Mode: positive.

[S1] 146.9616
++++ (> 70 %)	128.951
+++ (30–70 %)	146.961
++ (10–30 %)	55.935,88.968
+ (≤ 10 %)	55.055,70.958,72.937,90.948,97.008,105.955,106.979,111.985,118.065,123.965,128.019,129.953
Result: Likely inorganic or metal-containing ion. Confidence 0.80. Retention time: 864 s.

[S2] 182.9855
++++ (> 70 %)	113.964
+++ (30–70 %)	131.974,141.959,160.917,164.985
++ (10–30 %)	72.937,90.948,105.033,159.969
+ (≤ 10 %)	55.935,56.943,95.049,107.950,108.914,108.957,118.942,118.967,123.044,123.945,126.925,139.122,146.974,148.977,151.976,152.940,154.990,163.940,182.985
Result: Likely inorganic or metal-containing ion. Confidence 0.80. Retention time: 869 s.

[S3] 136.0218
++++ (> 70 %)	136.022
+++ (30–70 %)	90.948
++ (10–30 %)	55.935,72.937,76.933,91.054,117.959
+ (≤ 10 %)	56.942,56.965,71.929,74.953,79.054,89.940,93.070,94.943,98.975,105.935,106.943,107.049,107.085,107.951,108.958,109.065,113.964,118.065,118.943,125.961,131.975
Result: Likely inorganic or metal-containing ion. Confidence 0.80. Retention time: 864 s.

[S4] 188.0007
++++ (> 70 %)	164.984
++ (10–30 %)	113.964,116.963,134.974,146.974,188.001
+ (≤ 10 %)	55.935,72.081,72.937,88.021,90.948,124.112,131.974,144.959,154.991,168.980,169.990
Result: Likely inorganic or metal-containing ion. Confidence 0.80. Retention time: 868 s.

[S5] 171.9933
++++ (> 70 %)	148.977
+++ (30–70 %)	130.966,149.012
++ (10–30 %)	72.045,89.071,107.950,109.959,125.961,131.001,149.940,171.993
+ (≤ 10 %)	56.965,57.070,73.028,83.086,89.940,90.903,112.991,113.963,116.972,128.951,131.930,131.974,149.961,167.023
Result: Likely inorganic or metal-containing ion. Confidence 0.80. Retention time: 865 s.

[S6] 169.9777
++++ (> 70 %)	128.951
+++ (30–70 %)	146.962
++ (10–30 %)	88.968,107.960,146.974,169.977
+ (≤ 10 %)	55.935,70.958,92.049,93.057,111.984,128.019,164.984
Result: Likely inorganic or metal-containing ion. Confidence 0.80. Retention time: 865 s.

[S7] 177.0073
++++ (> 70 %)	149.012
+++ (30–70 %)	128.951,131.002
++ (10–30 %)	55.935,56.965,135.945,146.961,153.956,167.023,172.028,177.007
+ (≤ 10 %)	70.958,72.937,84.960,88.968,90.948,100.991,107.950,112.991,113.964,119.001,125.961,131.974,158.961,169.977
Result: Likely metal adduct ion. Confidence 0.88. Retention time: 865 s.

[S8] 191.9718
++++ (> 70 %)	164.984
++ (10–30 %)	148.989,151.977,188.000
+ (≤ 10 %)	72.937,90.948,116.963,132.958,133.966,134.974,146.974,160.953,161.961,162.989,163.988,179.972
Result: Likely inorganic or metal-containing ion. Confidence 0.80. Retention time: 867 s.

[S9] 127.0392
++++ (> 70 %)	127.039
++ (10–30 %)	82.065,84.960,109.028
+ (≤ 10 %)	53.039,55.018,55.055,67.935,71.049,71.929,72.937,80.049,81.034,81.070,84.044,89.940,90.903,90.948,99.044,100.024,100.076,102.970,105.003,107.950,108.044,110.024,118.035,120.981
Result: Best ion formula, uncertain: C6H7O3+. Retention time: 866 s.

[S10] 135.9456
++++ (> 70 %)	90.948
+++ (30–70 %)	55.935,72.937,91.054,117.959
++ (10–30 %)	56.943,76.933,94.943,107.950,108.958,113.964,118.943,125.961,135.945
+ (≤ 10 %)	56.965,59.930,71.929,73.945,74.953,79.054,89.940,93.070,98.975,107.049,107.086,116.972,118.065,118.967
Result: Likely inorganic or metal-containing ion. Confidence 0.80. Retention time: 868 s.

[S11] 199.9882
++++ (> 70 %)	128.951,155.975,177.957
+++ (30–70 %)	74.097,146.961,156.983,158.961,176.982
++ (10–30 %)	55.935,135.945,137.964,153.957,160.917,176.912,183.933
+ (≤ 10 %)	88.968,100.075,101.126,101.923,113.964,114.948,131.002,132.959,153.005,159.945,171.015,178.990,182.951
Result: Likely inorganic or metal-containing ion. Confidence 0.80. Retention time: 867 s.

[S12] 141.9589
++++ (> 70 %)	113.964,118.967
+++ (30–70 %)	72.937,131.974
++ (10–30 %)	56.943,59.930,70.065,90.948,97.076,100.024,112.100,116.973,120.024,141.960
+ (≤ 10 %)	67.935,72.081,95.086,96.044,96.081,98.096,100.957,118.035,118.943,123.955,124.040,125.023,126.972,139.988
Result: Likely inorganic or metal-containing ion. Confidence 0.80. Retention time: 864 s.

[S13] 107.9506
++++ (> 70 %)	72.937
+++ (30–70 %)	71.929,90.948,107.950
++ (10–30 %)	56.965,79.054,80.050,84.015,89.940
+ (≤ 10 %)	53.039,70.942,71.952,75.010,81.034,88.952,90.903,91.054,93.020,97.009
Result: Likely inorganic or metal-containing ion. Confidence 0.80. Retention time: 868 s.

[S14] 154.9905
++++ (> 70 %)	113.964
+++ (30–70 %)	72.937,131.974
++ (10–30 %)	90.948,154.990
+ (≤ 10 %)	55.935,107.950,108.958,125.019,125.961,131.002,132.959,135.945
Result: Likely inorganic or metal-containing ion. Confidence 0.80. Retention time: 864 s.

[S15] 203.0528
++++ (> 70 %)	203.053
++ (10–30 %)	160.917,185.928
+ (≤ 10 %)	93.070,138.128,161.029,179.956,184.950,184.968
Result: Likely inorganic or metal-containing ion. Confidence 0.80. Retention time: 868 s.

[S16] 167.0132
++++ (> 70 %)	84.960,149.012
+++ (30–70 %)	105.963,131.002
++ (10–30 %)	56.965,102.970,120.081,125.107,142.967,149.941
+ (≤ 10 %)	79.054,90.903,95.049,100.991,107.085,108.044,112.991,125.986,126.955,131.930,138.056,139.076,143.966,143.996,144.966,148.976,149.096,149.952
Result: Reads as calcium adduct ion (CaC5H7N2O2+). Confidence 0.65. Retention time: 869 s.

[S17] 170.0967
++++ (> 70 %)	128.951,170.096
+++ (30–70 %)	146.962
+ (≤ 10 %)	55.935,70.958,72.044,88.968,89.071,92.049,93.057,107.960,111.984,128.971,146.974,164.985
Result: Best ion formula, uncertain: C12H12N+. Some main peaks are unassigned, so the spectrum may be mixed. Retention time: 866 s.

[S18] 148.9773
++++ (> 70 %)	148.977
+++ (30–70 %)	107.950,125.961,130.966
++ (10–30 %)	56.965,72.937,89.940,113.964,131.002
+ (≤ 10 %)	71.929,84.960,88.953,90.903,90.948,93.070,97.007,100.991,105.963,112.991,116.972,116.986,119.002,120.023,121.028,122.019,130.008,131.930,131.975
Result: Likely inorganic or metal-containing ion. Confidence 0.80. Retention time: 865 s.

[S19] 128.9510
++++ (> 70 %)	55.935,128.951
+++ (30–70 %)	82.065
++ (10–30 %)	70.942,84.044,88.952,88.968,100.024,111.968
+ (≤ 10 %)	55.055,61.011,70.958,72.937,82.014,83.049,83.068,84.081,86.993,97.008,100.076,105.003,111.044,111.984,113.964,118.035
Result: Reads as iron adduct ion (FeC2H3NO2+). Confidence 0.97. Retention time: 865 s.

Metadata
Mass spectrometer: Q Exactive
Study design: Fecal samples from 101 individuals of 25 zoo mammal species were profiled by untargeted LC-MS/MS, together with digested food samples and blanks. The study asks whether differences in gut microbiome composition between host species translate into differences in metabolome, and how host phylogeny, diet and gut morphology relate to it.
Run details: run type: blank; method: LC-MS/MS, Q Exactive, DDA
Title: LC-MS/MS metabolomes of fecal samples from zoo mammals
Keywords: Feces
